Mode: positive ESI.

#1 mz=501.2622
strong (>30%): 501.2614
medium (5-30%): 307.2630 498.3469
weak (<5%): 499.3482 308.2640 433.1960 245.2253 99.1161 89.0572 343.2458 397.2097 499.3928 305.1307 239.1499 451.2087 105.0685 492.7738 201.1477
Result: Fragments with one fitting formula: 99.1161 C7H15+. Eluted at 365 s.

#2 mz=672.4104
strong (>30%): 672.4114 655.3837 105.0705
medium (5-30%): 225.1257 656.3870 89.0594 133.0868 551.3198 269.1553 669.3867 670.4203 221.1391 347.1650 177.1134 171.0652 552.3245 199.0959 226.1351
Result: Mass differences fit NH3 to 655.3837. Fragments with one fitting formula: 89.0594 C4H9O2+. Commonly read as 89.0594 (polyethylene glycol unit), though other structures fit. Eluted at 365 s.

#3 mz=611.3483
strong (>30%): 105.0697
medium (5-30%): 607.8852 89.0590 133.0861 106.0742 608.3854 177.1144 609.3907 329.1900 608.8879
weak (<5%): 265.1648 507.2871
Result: Fragments with one fitting formula: 105.0697 C8H9+, 89.0590 C4H9O2+. Eluted at 394 s.

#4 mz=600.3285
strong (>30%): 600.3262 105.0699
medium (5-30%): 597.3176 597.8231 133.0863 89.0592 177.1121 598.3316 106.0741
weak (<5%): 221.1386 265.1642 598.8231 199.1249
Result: Fragments with one fitting formula: 105.0699 C8H9+, 89.0592 C4H9O2+. Eluted at 394 s.

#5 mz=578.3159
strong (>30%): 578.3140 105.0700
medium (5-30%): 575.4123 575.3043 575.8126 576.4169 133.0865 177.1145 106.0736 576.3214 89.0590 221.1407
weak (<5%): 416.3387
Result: Fragments with one fitting formula: 105.0700 C8H9+, 89.0590 C4H9O2+. Eluted at 395 s.

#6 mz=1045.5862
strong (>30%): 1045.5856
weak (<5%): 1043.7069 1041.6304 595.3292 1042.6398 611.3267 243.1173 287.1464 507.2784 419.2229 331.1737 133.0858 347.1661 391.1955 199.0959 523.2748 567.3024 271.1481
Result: Unassigned. Eluted at 397 s.

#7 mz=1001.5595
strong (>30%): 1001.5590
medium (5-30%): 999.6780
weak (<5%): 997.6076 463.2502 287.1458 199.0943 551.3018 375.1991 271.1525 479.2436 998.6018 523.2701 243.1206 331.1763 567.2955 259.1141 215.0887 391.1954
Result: Not annotated. Eluted at 398 s.

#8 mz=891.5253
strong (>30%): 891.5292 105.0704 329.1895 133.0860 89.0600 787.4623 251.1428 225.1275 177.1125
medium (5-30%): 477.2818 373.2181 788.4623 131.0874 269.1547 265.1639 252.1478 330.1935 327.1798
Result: Fragments with one fitting formula: 105.0704 C8H9+, 89.0600 C4H9O2+. Commonly read as 89.0600 (polyethylene glycol unit), though other structures fit. Eluted at 400 s.

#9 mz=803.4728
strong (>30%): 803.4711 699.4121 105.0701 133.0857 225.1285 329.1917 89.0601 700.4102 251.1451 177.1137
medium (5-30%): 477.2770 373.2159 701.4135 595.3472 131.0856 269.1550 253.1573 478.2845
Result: Fragments with one fitting formula: 131.0856 C10H11+, 105.0701 C8H9+, 89.0601 C4H9O2+. Commonly read as 89.0601 (polyethylene glycol unit), though other structures fit. Eluted at 402 s.

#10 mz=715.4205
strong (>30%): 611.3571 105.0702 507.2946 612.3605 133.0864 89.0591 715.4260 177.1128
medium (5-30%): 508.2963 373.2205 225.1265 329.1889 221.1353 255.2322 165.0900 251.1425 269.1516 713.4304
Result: Fragments with one fitting formula: 105.0702 C8H9+, 89.0591 C4H9O2+. Commonly read as 89.0591 (polyethylene glycol unit), though other structures fit. Eluted at 404 s.

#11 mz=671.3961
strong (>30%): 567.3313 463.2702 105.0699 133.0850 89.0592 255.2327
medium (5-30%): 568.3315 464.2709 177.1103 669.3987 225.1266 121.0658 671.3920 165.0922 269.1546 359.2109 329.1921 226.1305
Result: Fragments with one fitting formula: 105.0699 C8H9+, 89.0592 C4H9O2+. Commonly read as 89.0592 (polyethylene glycol unit), though other structures fit. Eluted at 405 s.

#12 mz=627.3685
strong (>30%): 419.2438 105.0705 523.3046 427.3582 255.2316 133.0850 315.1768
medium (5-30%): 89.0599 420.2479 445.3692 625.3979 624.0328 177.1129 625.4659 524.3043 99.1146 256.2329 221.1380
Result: Fragments with one fitting formula: 89.0599 C4H9O2+. Commonly read as 89.0599 (polyethylene glycol unit), though other structures fit. Eluted at 406 s.

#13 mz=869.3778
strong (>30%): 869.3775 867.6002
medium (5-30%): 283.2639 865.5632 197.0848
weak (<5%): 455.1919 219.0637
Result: The ion is C40H62NaO19+. Eluted at 436 s.

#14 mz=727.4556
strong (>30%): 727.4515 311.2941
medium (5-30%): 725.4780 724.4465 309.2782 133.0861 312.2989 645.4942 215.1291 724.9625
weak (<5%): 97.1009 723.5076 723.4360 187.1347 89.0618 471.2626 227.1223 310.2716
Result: Fragments with one fitting formula: 97.1009 C7H13+. Eluted at 467 s.

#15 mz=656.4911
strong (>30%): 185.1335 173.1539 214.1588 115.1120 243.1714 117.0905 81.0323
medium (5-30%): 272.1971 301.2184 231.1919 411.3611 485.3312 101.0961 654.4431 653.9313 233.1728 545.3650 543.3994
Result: Fragments with one fitting formula: 173.1539 C10H21O2+, 115.1120 C7H15O+, 101.0961 C6H13O+. Eluted at 525 s.

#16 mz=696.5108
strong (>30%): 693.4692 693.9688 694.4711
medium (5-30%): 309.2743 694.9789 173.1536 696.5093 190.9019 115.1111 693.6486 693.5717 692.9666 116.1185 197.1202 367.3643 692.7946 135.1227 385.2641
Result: Fragments with one fitting formula: 173.1536 C10H21O2+, 116.1185 C5H14N3+. Eluted at 537 s.

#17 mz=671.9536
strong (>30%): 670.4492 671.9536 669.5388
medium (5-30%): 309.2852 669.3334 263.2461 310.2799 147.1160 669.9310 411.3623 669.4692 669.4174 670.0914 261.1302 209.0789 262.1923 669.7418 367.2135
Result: Fragments with one fitting formula: 147.1160 C11H15+. Eluted at 541 s.
